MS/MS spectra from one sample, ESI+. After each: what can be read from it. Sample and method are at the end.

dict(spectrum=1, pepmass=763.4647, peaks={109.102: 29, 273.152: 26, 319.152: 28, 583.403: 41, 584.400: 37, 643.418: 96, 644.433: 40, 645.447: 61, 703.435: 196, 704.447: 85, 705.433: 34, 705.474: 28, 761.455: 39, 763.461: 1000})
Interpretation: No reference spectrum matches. No formula scored well. Losses from the precursor: C6H12O6 to 583.403. Low-mass fragments fit 109.102 C8H13+. RT 735 s.

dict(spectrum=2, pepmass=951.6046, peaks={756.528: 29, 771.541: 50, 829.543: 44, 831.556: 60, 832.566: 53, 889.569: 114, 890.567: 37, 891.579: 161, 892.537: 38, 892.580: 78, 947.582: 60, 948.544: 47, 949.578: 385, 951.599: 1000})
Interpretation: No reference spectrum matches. No formula scored well. Losses from the precursor: C2H4O2 to 891.579, C6H12O6 to 771.541. RT 738 s.

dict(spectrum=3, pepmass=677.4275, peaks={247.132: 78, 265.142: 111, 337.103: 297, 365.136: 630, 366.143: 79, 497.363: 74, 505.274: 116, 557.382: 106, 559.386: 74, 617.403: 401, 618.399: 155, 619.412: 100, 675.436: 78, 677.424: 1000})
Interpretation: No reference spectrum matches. No formula scored well. Losses from the precursor: C2H4O2 to 617.403, C6H12O6 to 497.363. RT 741 s.

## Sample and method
Species named by the depositors: Colostethus panamansis
Mass spectrometer: maXis
Run details: setting: ventral skin; extract: ethyl acetate; medium: R2A broth
Dataset: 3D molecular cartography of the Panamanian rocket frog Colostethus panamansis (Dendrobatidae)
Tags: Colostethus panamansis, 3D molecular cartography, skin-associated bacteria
